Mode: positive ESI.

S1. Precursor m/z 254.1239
61.0289;33 C2H5O2+ / 73.0287;18 C3H5O2+ / 81.0337;19 C5H5O+ / 84.9598;61 / 85.0285;62 C4H5O2+ / 91.0391;66 C3H7O3+ / 97.0286;39 C5H5O2+ / 99.0440;14 C5H7O2+ / 102.9704;9 / 109.1016;8 C8H13+ / 127.0391;47 C6H7O3+ / 145.0497;55 C6H9O4+ / 158.9281;38 / 163.0603;51 C6H11O5+ / 176.9388;23 / 186.9230;29 / 188.0704;14 / 190.0860;9 / 204.9338;40 / 214.9178;48 / 232.9288;100 / 250.9392;47
Interpretation: Best ion formula, uncertain: C9H20NO7+. RT 502 s.
Structure candidates for C9H16O7 [M+NH4]+, most likely first: 2-(hydroxymethyl)-6-(oxiran-2-ylmethoxy)oxane-3,4,5-triol, OCC1OC(OCC2CO2)C(O)C(O)C1O, p=18% | CC(=O)COC1OC(CO)C(O)C(O)C1O, p=5% | OCC1OC(OC2CC2O)C(O)C(O)C1O, p=4% | none of these, p=73%

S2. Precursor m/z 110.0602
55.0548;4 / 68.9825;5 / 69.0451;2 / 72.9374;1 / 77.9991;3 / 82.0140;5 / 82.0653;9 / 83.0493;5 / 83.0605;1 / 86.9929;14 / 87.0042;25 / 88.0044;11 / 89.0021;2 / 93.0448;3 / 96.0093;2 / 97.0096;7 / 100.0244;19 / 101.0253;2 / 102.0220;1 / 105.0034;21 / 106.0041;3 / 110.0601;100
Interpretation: Best ion formula, uncertain: C6H8NO+. This spectrum alone may not be enough to confirm it. RT 502 s.

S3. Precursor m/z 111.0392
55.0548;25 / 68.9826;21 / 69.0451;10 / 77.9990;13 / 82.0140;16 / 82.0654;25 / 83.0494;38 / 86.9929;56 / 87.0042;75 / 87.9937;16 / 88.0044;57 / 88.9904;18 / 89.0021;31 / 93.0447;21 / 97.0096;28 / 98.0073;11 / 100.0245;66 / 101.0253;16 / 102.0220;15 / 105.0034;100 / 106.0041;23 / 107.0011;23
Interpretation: Not annotated. RT 503 s.

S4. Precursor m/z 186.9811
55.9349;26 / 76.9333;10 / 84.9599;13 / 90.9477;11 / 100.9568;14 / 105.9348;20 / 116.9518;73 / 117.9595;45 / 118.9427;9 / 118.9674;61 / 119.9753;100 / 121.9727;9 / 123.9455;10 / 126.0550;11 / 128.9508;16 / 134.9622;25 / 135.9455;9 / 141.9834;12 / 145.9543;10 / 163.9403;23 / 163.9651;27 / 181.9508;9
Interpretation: Reads as inorganic or metal-containing ion. RT 504 s.

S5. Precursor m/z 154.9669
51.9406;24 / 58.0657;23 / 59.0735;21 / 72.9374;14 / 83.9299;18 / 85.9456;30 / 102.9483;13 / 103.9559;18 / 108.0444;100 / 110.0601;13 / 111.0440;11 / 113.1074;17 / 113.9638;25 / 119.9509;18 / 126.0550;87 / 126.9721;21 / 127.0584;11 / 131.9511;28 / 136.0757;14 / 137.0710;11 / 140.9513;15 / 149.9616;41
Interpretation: Reads as inorganic or metal-containing ion. A better scan would help confirm this. RT 504 s.

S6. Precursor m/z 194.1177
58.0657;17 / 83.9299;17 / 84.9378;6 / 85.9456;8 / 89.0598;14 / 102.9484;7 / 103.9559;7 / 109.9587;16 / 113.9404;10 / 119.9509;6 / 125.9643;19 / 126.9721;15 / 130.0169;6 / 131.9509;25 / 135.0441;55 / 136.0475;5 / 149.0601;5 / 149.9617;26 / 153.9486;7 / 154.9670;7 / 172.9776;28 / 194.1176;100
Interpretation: Composition C11H16NO2+; not identified further. A better scan would help confirm this. RT 505 s.

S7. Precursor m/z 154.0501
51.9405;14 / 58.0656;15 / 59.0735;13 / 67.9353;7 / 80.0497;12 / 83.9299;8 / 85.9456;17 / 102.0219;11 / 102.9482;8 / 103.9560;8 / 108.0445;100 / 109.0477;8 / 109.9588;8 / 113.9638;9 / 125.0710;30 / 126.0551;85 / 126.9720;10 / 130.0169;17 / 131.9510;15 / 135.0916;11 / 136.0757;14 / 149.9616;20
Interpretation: Neutral losses: CO to 126.0551, CH2O2 to 108.0445, C2H2O3 to 80.0497. Formula candidates: C7H8NO3+ (32% of fragment height). The first would be C7H7NO3 as [M+H]+. Assuming C7H8NO3+: assigned ions: 126.0551 C6H8NO2+, 108.0445 C6H6NO+, 80.0497 C5H6N+. RT 505 s.

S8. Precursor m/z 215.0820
67.0545;8 C5H7+ / 79.8980;7 / 80.0497;82 C5H6N+ / 80.9481;8 / 81.0337;60 C5H5O+ / 84.9599;30 / 111.0441;10 C6H7O2+ / 125.9066;7 / 137.0712;11 / 155.0704;9 / 158.9278;20 / 173.0811;13 / 175.0864;13 / 175.1690;7 / 176.9385;16 / 188.0704;10 C11H10NO2+ / 189.1023;8 / 192.9773;15 / 199.0965;8 / 204.9336;13 / 210.9891;8 / 215.0818;100 C12H11N2O2+ (precursor)
Interpretation: Best ion formula, uncertain: C12H11N2O2+. RT 505 s.

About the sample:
Species: Homo sapiens
Acquired on: Q Exactive
Material: human milk
Keywords: Human milk, Breastmilk
